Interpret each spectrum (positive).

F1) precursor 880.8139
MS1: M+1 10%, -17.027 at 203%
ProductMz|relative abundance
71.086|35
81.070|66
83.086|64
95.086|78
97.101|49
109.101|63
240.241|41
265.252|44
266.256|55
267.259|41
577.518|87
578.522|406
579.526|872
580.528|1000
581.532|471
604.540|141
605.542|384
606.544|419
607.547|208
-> Low-mass fragments fit 109.101 C8H13+, 95.086 C7H11+, 83.086 C6H11+, 81.070 C6H9+. No confident formula. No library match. Retention time: 14.6 min. CE 22.5.

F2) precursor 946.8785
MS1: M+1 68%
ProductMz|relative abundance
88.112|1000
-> Tentative composition C60H116NO6+. A better scan would help confirm this. Retention time: 14.6 min. CE 22.5.

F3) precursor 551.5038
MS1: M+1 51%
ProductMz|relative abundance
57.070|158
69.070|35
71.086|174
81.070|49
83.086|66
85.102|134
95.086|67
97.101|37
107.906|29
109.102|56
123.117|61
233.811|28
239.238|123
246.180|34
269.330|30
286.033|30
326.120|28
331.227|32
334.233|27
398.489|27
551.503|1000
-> Tentative composition C35H67O4+. Retention time: 14.6 min. CE 22.5.
Peak formulas, by exact mass: 57.070 C4H9+; 69.070 C5H9+; 71.086 C5H11+; 81.070 C6H9+; 83.086 C6H11+; 85.102 C6H13+; 95.086 C7H11+; 97.101 C7H13+; 109.102 C8H13+; 123.117 C9H15+; 239.238 C16H31O+; 551.503 precursor

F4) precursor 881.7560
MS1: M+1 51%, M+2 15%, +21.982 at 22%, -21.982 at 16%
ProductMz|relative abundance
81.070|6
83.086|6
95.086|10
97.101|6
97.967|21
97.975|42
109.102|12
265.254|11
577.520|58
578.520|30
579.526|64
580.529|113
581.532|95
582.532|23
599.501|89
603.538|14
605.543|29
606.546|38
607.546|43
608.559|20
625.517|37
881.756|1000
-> Tentative composition C55H102NaO6+. Retention time: 14.6 min. CE 22.5.

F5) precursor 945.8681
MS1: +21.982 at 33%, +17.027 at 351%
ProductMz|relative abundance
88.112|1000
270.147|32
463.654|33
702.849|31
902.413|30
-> Tentative composition C60H114NO6+. The selected precursor is its M+1 isotope peak. Retention time: 14.6 min. CE 22.5.

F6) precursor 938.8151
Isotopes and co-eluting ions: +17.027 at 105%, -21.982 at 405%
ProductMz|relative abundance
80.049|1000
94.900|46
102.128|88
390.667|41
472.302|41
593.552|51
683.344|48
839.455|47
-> Tentative composition C60H108NO6+. Retention time: 14.6 min. CE 22.5.
Peak formulas, by exact mass: 593.552 C38H73O4+

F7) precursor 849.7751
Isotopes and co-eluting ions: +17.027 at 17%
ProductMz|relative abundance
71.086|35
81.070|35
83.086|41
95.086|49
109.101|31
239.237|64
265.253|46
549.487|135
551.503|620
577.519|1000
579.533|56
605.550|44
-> Tentative composition C53H102NO6+. Retention time: 14.6 min. CE 22.5.

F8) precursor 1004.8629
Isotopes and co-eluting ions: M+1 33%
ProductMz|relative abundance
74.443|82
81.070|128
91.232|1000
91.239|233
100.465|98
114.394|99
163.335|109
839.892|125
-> Tentative composition C65H114NO6+. A better scan would help confirm this. Much of the strong signal is not assigned to this ion. Retention time: 14.6 min. CE 22.5.

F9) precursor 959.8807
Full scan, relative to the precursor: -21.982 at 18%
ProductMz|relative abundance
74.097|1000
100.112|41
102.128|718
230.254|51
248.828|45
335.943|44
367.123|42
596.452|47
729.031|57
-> Low-mass fragments fit 102.128 C6H16N+, 74.097 C4H12N+. No confident formula. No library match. Retention time: 14.6 min. CE 22.5.

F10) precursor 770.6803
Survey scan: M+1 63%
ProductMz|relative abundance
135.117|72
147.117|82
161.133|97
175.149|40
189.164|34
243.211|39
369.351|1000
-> Tentatively the lipid CE 26:6 (C53H84O2, [M+NH4]+). Retention time: 14.6 min. CE 22.5.
Peak formulas, by exact mass: 135.117 C10H15+; 147.117 C11H15+; 161.133 C12H17+; 175.149 C13H19+; 369.351 C27H45+

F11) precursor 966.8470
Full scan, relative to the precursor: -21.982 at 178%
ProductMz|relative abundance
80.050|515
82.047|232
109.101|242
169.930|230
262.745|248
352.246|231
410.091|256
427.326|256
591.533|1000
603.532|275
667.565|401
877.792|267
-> Tentative composition C62H112NO6+. Likely class: Glycerolipids. Retention time: 14.6 min. CE 22.5.
Peak formulas, by exact mass: 109.101 C8H13+; 352.246 C20H34NO4+; 591.533 C38H71O4+; 603.532 C39H71O4+; 667.565 C44H75O4+; 877.792 C58H103NO4+•

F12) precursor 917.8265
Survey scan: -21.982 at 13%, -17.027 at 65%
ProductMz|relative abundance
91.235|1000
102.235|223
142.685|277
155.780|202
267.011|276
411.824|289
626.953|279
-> Ion formula C57H109N2O6+; adduct and structure open. This ion alone may not settle the call. Much of the strong signal is not assigned to this ion. Retention time: 14.6 min. CE 22.5.

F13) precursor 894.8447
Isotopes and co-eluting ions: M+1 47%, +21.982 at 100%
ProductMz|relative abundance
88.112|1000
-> Tentative composition C56H112NO6+. A better scan would help confirm this. Retention time: 14.6 min. CE 22.5.

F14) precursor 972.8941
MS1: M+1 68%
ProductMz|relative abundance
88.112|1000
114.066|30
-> Tentative composition C62H118NO6+. A better scan would help confirm this. Retention time: 14.7 min. CE 22.5.

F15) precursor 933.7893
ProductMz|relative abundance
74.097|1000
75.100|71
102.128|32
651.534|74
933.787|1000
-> Ion formula C59H106NaO6+; adduct and structure open. A better scan would help confirm this. The spectrum may be mixed. Retention time: 14.7 min. CE 22.5.

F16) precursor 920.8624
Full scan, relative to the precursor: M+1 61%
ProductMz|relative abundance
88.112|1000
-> Tentative composition C58H114NO6+. Likely class: Glycerolipids. Retention time: 14.7 min. CE 22.5.

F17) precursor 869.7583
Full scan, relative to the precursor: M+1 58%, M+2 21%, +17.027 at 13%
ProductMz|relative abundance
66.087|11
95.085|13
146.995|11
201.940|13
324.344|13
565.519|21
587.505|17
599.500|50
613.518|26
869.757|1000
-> Tentative composition C56H101O6+. Retention time: 14.7 min. CE 22.5.
Peak formulas, by exact mass: 95.085 C7H11+; 565.519 C36H69O4+; 587.505 C38H67O4+; 599.500 C39H67O4+; 613.518 C40H69O4+; 869.757 precursor

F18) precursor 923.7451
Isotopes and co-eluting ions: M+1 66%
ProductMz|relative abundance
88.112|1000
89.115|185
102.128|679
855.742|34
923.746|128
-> Ion formula C57H104KO6+; adduct and structure open. This ion alone may not settle the call. Much of the strong signal is not assigned to this ion. Retention time: 14.7 min. CE 22.5.

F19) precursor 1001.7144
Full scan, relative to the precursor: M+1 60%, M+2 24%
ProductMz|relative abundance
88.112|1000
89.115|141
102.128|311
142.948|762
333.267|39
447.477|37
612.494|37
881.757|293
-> Low-mass fragments fit 102.128 C6H16N+, 88.112 C5H14N+. No confident formula. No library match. Retention time: 14.7 min. CE 22.5.

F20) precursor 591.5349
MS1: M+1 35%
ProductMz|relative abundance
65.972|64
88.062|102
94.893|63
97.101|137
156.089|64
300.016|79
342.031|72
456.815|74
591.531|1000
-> Tentative composition C38H71O4+. A better scan would help confirm this. Retention time: 14.7 min. CE 22.5.

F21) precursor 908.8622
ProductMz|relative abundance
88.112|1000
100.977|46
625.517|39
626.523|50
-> Ion formula C57H114NO6+; adduct and structure open. A better scan would help confirm this. The spectrum may be mixed. Retention time: 14.7 min. CE 22.5.

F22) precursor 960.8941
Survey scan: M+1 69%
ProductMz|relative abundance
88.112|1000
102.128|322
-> Ion formula C61H118NO6+; adduct and structure open. Likely class: Glycerolipids. A better scan would help confirm this. Retention time: 14.7 min. CE 22.5.

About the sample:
Organism or sample type: Homo sapiens
Acquired on: Thermo Q Exactive Orbitrap
Strain: HepG2
Method: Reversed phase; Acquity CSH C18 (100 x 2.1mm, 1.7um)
Time: 24 h
Treatment: desaturase inhibitor
Material: HepG2 cells
Study: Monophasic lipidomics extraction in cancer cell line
